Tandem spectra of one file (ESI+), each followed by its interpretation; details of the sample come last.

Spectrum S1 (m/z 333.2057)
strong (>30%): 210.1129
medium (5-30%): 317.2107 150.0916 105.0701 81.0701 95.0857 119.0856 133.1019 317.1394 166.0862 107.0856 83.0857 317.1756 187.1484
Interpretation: Tentative composition C20H29O4+. Some main peaks are unassigned, so the spectrum may be mixed. RT 200 s.

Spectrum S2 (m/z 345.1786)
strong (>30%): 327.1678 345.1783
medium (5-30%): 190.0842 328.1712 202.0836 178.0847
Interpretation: Neutral losses: H2O to 327.1678. Ranked ion formulas (unconfirmed): C17H26N2NaO4+, score 0.18. RT 203 s.

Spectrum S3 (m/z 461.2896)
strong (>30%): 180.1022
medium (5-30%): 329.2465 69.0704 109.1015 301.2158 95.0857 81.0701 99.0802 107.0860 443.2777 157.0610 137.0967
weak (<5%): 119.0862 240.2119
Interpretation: Tentative composition C27H41O6+. Some main peaks are unassigned, so the spectrum may be mixed. RT 208 s.

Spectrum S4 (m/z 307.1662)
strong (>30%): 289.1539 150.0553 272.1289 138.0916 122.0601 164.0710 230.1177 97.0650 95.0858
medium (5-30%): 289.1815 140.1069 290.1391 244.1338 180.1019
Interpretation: Ion formula C16H23N2O4+; adduct and structure open. Estimated probability 0.98. RT 212 s.
Peak formulas, by exact mass: 95.0858: C7H11+ | 97.0650: C6H9O+ | 122.0601: C7H8NO+ (loss of C9H15NO3) | 138.0916: C8H12NO+ (loss of C8H11NO3) | 140.1069: C8H14NO+ (loss of C8H9NO3) | 150.0553: C8H8NO2+ (loss of C8H15NO2) | 164.0710: C9H10NO2+ (loss of C7H13NO2) | 180.1019: C10H14NO2+ (loss of C6H9NO2) | 230.1177: C14H16NO2+ (loss of C2H7NO2) | 244.1338: C15H18NO2+ (loss of CH5NO2) | 272.1289: C16H18NO3+ (loss of H2O + NH3) | 290.1391: C16H20NO4+ (loss of NH3)

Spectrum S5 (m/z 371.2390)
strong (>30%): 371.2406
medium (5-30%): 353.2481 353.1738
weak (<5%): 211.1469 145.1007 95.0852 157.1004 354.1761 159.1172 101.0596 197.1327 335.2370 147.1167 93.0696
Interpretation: Low-mass fragments fit 159.1172 C12H15+, 147.1167 C11H15+, 101.0596 C5H9O2+, 95.0852 C7H11+, 93.0696 C7H9+. RT 208 s.

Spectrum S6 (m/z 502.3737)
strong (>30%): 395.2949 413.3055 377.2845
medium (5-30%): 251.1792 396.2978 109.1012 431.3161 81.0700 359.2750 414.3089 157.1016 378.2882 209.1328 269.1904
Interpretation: C27H52NO7+; most likely C27H48O7 as [M+NH4]+. No structure assigned. Some main peaks are unassigned, so the spectrum may be mixed. RT 203 s.

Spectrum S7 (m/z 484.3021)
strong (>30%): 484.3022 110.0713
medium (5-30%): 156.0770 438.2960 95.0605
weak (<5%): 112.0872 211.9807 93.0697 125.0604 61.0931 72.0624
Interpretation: C24H42N3O7+; most likely C24H41N3O7 as [M+H]+. No structure assigned. Estimated probability 0.82. RT 205 s.
Peak formulas, by exact mass: 93.0697: C7H9+ | 95.0605: C5H7N2+ | 110.0713: C5H8N3+ | 112.0872: C5H10N3+ | 125.0604: C7H9O2+ | 156.0770: C6H10N3O2+ | 438.2960: C23H40N3O5+ (loss of CH2O2) | 484.3022: C24H42N3O7+ precursor
Structure candidates for C24H41N3O7 [M+H]+, most likely first: CC(CCCCCCCCCC(=O)NC(Cc1cnc[nH]1)C(=O)O)OC1OC(C)C(O)CC1O (in silico) (11%) | none of these (89%)

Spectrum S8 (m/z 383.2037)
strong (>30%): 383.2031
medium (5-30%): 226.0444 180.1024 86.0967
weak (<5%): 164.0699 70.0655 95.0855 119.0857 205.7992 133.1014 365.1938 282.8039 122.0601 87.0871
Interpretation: Neutral losses: H2O to 365.1938. Low-mass fragments fit 133.1014 C10H13+, 122.0601 C7H8NO+, 119.0857 C9H11+, 95.0855 C7H11+, 86.0967 C5H12N+, 70.0655 C4H8N+. RT 206 s.

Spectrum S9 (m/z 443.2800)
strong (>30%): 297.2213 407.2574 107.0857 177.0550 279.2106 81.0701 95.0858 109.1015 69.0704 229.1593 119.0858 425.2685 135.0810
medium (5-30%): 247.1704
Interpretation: Ion formula C27H39O5+; adduct and structure open. A better scan would help confirm this. Estimated probability 0.93. RT 214 s.
Peak formulas, by exact mass: 69.0704: C5H9+ | 81.0701: C6H9+ | 95.0858: C7H11+ | 107.0857: C8H11+ | 109.1015: C8H13+ | 119.0858: C9H11+ | 135.0810: C9H11O+ | 177.0550: C10H9O3+ | 229.1593: C16H21O+ | 247.1704: C16H23O2+ (loss of C11H16O3) | 279.2106: C21H27+ (loss of C6H12O5) | 297.2213: C21H29O+ (loss of C6H10O4) | 407.2574: C27H35O3+ (loss of 2 H2O) | 425.2685: C27H37O4+ (loss of H2O)

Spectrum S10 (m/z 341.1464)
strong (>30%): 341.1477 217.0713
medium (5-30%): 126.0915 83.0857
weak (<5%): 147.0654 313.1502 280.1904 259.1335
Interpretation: Tentative composition C17H22N2NaO4+. A better scan would help confirm this. Estimated probability 0.55. RT 210 s.
Peak formulas, by exact mass: 83.0857: C6H11+ | 126.0915: C7H12NO+ | 147.0654: C6H11O4+ (loss of C11H11N2Na) | 217.0713: C10H12NNaO3+• | 341.1477: C17H22N2NaO4+ precursor

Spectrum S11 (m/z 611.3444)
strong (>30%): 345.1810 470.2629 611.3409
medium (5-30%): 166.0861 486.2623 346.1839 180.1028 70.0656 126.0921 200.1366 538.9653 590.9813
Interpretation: C33H47N4O7+; most likely C33H46N4O7 as [M+H]+. No structure assigned. Likely class: Tetrapyrroles and derivatives. Estimated probability 0.87. RT 208 s.
Peak formulas, by exact mass: 70.0656: C4H8N+ | 126.0921: C7H12NO+ | 166.0861: C9H12NO2+ | 180.1028: C10H14NO2+ | 345.1810: C19H25N2O4+ | 486.2623: C28H38O7+• | 611.3409: C33H47N4O7+ precursor
Structure candidates for C33H46N4O7 [M+H]+, most likely first: CCC1C(C=C2NC(Cc3[nH]c(CC4NC(=O)C(C(C)O)=C4C)c(C)c3CCC(=O)O)=C(CCC(=O)O)C2C)NC(=O)C1C (9%) | CCC1C(CC2=NC(Cc3[nH]c(CC4NC(=O)C(CCO)=C4C)c(C)c3CCC(=O)O)C(CCC(=O)O)=C2C)NC(=O)C1C (in silico) (7%) | CCC1=C(C)C(Cc2[nH]c(Cc3[nH]c(CC4NC(=O)C(C)C4CCO)c(C)c3CCC(=O)O)c(CCC(=O)O)c2C)NC1=O (in silico) (4%) | none of these (80%)

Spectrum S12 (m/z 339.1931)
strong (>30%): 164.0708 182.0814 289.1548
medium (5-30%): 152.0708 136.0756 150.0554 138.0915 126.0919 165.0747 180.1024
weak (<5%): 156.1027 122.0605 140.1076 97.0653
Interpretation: Ion formula C20H28NaO3+; adduct and structure open. Another ion of the same compound would help confirm this. Some main peaks are unassigned, so the spectrum may be mixed. RT 199 s.

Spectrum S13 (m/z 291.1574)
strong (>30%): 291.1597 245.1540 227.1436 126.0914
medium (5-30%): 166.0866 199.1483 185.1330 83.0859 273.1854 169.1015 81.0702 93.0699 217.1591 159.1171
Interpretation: Tentative composition C17H23O4+. Estimated probability 0.80. RT 199 s.
Peak formulas, by exact mass: 81.0702: C6H9+ | 83.0859: C6H11+ | 93.0699: C7H9+ (loss of C10H14O4) | 159.1171: C12H15+ (loss of C5H8O4) | 169.1015: C13H13+ (loss of C4H10O4) | 185.1330: C14H17+ (loss of C3H6O4) | 199.1483: C15H19+ (loss of C2H4O4) | 217.1591: C15H21O+ (loss of C2H2O3) | 227.1436: C16H19O+ (loss of CH2O2 + H2O) | 245.1540: C16H21O2+ (loss of CH2O2) | 291.1597: C17H23O4+ precursor

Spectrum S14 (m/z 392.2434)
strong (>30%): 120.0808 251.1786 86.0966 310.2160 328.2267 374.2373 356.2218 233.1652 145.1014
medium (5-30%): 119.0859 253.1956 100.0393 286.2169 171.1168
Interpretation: Tentative composition C22H34NO5+. Estimated probability 0.70. RT 208 s.
Peak formulas, by exact mass: 86.0966: C5H12N+ | 100.0393: C4H6NO2+ | 119.0859: C9H11+ | 120.0808: C8H10N+ | 145.1014: C11H13+ | 171.1168: C13H15+ | 253.1956: C19H25+ (loss of C3H9NO5) | 286.2169: C19H28NO+ (loss of C3H6O4) | 310.2160: C21H28NO+ (loss of CH6O4) | 328.2267: C21H30NO2+ (loss of CH2O2 + H2O) | 356.2218: C22H30NO3+ (loss of 2 H2O)

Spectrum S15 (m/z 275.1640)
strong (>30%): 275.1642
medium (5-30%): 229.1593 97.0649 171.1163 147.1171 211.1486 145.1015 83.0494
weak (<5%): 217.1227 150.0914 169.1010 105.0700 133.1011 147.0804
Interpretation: Tentatively CC12CCCC3(OC1=O)C2CC=C1CC(=O)CCC13C or a related isomer (C17H22O3, [M+H]+). Estimated probability 0.51. RT 201 s.
Peak formulas, by exact mass: 83.0494: C5H7O+ (loss of C12H16O2) | 97.0649: C6H9O+ (loss of C11H14O2) | 105.0700: C8H9+ (loss of C9H14O3) | 133.1011: C10H13+ (loss of C7H10O3) | 145.1015: C11H13+ (loss of C6H10O3) | 147.0804: C10H11O+ (loss of C7H12O2) | 147.1171: C11H15+ (loss of C6H8O3) | 169.1010: C13H13+ (loss of C4H10O3) | 171.1163: C13H15+ (loss of C4H8O3) | 211.1486: C16H19+ (loss of CH2O2 + H2O) | 217.1227: C14H17O2+ (loss of C3H6O) | 229.1593: C16H21O+ (loss of CH2O2) | 275.1642: C17H23O3+ precursor
Structure candidates for C17H22O3 [M+H]+, most likely first: CC12CCCC3(OC1=O)C2CC=C1CC(=O)CCC13C (15%) | CC1(C(=O)O)CCCC2(C)C3=CC(=O)CCC3=CCC12 (7%) | CC12CCC(=O)C=C1CCC1C2=CCCC1(C)C(=O)O (6%) | CC1C(=O)CCC2(C)C1=CCC1(C(=O)O)CCCC=C21 (5%) | none of these (67%)

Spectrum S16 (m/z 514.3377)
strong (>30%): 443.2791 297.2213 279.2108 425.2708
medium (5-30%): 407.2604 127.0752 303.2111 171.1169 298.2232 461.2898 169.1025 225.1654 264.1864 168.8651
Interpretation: C27H48NO8+; most likely C27H44O8 as [M+NH4]+. No structure assigned. Estimated probability 0.77. RT 213 s.
Peak formulas, by exact mass: 127.0752: C7H11O2+ | 171.1169: C13H15+ | 279.2108: C21H27+ | 443.2791: C27H39O5+ (loss of H9NO3) | 461.2898: C27H41O6+ (loss of 2 H2O + NH3)

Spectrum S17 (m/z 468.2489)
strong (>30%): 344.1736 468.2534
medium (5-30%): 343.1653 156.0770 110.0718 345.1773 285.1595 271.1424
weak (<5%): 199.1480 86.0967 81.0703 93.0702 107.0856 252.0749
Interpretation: Tentative composition C26H34N3O5+. May be an in-source fragment. Estimated probability 0.64. RT 213 s.
Peak formulas, by exact mass: 81.0703: C6H9+ | 86.0967: C5H12N+ | 93.0702: C7H9+ | 107.0856: C8H11+ | 110.0718: C5H8N3+ | 156.0770: C6H10N3O2+ | 199.1480: C15H19+ | 285.1595: C17H21N2O2+ (loss of C9H13NO3) | 343.1653: C19H23N2O4+ (loss of C7H11NO) | 344.1736: C19H24N2O4+• | 468.2534: C26H34N3O5+ precursor

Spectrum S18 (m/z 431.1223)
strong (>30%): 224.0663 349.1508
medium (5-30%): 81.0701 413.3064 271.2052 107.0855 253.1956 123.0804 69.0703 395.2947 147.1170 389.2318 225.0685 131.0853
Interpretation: Low-mass fragments fit 147.1170 C11H15+, 131.0853 C10H11+, 123.0804 C8H11O+, 107.0855 C8H11+, 81.0701 C6H9+, 69.0703 C5H9+. RT 198 s.

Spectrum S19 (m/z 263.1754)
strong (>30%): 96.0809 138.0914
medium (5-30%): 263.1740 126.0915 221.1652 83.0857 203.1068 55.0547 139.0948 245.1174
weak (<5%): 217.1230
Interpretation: Tentative composition C15H23N2O2+. Estimated probability 0.58. RT 209 s.
Peak formulas, by exact mass: 55.0547: C4H7+ | 83.0857: C6H11+ (loss of C9H12N2O2) | 96.0809: C6H10N+ (loss of C9H13NO2) | 126.0915: C7H12NO+ (loss of C8H11NO) | 138.0914: C8H12NO+ (loss of C7H11NO) | 203.1068: C13H15O2+ (loss of C2H8N2) | 217.1230: C14H17O2+ (loss of CH6N2) | 221.1652: C13H21N2O+ (loss of C2H2O) | 263.1740: C15H23N2O2+ precursor

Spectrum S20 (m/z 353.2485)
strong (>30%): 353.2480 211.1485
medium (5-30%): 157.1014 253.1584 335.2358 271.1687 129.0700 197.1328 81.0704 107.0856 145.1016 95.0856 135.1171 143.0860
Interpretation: C24H33O2+; most likely C24H36O4 as [M+H-2H2O]+. No structure assigned. Likely class: Steroids and steroid derivatives. Estimated probability 0.82. RT 214 s.
Peak formulas, by exact mass: 81.0704: C6H9+ | 95.0856: C7H11+ | 107.0856: C8H11+ | 129.0700: C10H9+ | 135.1171: C10H15+ | 143.0860: C11H11+ | 145.1016: C11H13+ | 157.1014: C12H13+ (loss of C12H20O2) | 197.1328: C15H17+ (loss of C9H16O2) | 211.1485: C16H19+ (loss of C8H14O2) | 253.1584: C18H21O+ (loss of C6H12O) | 271.1687: C18H23O2+ (loss of C6H10) | 353.2480: C24H33O2+ precursor
Structure candidates for C24H36O4 [M+H-2H2O]+, most likely first: CC(CCC(=O)O)C1CCC2C3=CCC4CC(O)CCC4(C)C3=CC(O)C21C (11%) | none of these (89%)

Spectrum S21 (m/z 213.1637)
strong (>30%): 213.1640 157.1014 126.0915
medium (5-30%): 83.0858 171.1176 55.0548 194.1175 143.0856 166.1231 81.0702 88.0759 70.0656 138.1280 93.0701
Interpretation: Neutral losses: C3H6 to 171.1176, C4H8 to 157.1014. Low-mass fragments fit 171.1176 C13H15+, 157.1014 C12H13+, 143.0856 C11H11+, 93.0701 C7H9+, 83.0858 C6H11+, 81.0702 C6H9+, 55.0548 C4H7+. RT 199 s.

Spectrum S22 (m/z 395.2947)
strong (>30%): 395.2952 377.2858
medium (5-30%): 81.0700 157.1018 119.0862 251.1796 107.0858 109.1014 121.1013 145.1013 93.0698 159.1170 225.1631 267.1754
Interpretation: Ion formula C27H39O2+; adduct and structure open. Likely class: Steroids and steroid derivatives. Estimated probability 0.99. RT 202 s.
Peak formulas, by exact mass: 81.0700: C6H9+ | 93.0698: C7H9+ | 107.0858: C8H11+ | 109.1014: C8H13+ | 119.0862: C9H11+ | 121.1013: C9H13+ | 145.1013: C11H13+ | 157.1018: C12H13+ | 159.1170: C12H15+ | 225.1631: C17H21+ (loss of C10H18O2) | 251.1796: C19H23+ (loss of C8H16O2) | 267.1754: C19H23O+ (loss of C8H16O) | 395.2952: C27H39O2+ precursor

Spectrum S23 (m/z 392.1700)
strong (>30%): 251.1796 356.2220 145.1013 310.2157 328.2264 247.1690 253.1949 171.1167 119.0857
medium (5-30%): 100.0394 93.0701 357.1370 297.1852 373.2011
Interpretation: Tentative composition C20H26NO7+. A better scan would help confirm this. Estimated probability 0.69. RT 207 s.
Peak formulas, by exact mass: 93.0701: C7H9+ | 100.0394: C4H6NO2+ | 119.0857: C9H11+ | 145.1013: C11H13+ | 171.1167: C13H15+ | 247.1690: C16H23O2+ (loss of C4H3NO5) | 251.1796: C19H23+ (loss of CH3NO7)

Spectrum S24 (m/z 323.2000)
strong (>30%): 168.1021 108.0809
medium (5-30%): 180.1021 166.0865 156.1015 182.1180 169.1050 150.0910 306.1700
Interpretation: Low-mass fragments fit 108.0809 C7H10N+. RT 204 s.

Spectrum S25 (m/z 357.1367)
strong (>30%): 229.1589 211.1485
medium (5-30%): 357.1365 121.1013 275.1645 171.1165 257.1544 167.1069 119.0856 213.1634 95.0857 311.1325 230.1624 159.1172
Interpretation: C17H25O6S+; most likely C17H24O6S as [M+H]+. No structure assigned. Estimated probability 0.72. RT 202 s.
Peak formulas, by exact mass: 95.0857: C7H11+ | 119.0856: C9H11+ | 121.1013: C9H13+ | 159.1172: C12H15+ (loss of C5H10O6S) | 167.1069: C10H15O2+ (loss of C7H10O4S) | 171.1165: C13H15+ (loss of C4H10O6S) | 211.1485: C16H19+ (loss of CH6O6S) | 213.1634: C16H21+ (loss of CH4O6S) | 229.1589: C16H21O+ (loss of CH4O5S) | 257.1544: C17H21O2+ (loss of H4O4S) | 275.1645: C17H23O3+ (loss of H2O3S) | 311.1325: C16H23O4S+ (loss of CH2O2) | 357.1365: C17H25O6S+ precursor

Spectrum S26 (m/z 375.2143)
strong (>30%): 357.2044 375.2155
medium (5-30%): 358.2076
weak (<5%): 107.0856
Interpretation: Tentatively Prostaglandin E2, CCCCCC(O)C=CC1C(O)CC(=O)C1CC=CCCCC(=O)O or a related isomer (C20H32O5, [M+Na]+). Estimated probability 0.59. RT 212 s.
Peak formulas, by exact mass: 357.2044: C20H30NaO4+ (loss of H2O) | 375.2155: C20H32NaO5+ precursor
Structure candidates for C20H32O5 [M+Na]+, most likely first: Prostaglandin E2, CCCCCC(O)C=CC1C(O)CC(=O)C1CC=CCCCC(=O)O (34%) | PGI2, CCCCCC(O)C=CC1C(O)CC2OC(=CCCCC(=O)O)CC21 (27%) | Prostaglandin H2, CCCCCC(O)C=CC1C2CC(OO2)C1CC=CCCCC(=O)O (8%) | none of these (31%)

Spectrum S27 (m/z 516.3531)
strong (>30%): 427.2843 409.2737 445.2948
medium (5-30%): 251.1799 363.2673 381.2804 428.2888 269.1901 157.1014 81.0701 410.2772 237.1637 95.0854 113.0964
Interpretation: C27H50NO8+; most likely C27H46O8 as [M+NH4]+. No structure assigned. Likely class: Steroids and steroid derivatives. Estimated probability 0.87. RT 208 s.
Peak formulas, by exact mass: 81.0701: C6H9+ | 95.0854: C7H11+ | 113.0964: C7H13O+ | 157.1014: C12H13+ | 237.1637: C18H21+ | 251.1799: C19H23+ | 269.1901: C19H25O+ | 381.2804: C26H37O2+ (loss of CH13NO6) | 427.2843: C27H39O4+ (loss of H11NO4) | 445.2948: C27H41O5+ (loss of H9NO3)

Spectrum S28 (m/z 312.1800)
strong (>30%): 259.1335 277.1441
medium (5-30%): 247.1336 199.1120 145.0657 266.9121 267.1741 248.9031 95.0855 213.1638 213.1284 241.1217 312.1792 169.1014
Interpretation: Tentative composition C16H26NO5+. Estimated probability 0.54. RT 198 s.
Peak formulas, by exact mass: 95.0855: C7H11+ | 145.0657: C10H9O+ (loss of C6H17NO4) | 169.1014: C13H13+ (loss of C3H13NO5) | 199.1120: C14H15O+ (loss of C2H11NO4) | 213.1284: C15H17O+ (loss of CH9NO4) | 241.1217: C16H17O2+ (loss of H9NO3) | 247.1336: C15H19O3+ (loss of CH7NO2) | 259.1335: C16H19O3+ (loss of 2 H2O + NH3) | 277.1441: C16H21O4+ (loss of H2O + NH3) | 312.1792: C16H26NO5+ precursor

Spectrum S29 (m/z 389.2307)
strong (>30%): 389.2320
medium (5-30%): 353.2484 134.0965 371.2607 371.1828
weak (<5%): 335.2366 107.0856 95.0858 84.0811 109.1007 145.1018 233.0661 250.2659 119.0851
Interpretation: Low-mass fragments fit 145.1018 C11H13+, 134.0965 C9H12N+, 119.0851 C9H11+, 109.1007 C8H13+, 107.0856 C8H11+, 95.0858 C7H11+, 84.0811 C5H10N+. RT 200 s.

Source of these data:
Organism or sample type: Rattus norvegicus
Instrument: Q Exactive
Preparation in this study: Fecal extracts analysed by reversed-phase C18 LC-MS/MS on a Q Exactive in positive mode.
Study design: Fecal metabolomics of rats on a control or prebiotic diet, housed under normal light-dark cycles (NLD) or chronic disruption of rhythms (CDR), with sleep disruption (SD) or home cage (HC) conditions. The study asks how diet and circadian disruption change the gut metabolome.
Sample: treatment: control diet; setting: normal light-dark cycle; material: feces
Dataset: ONR Primary - Rat - fecal
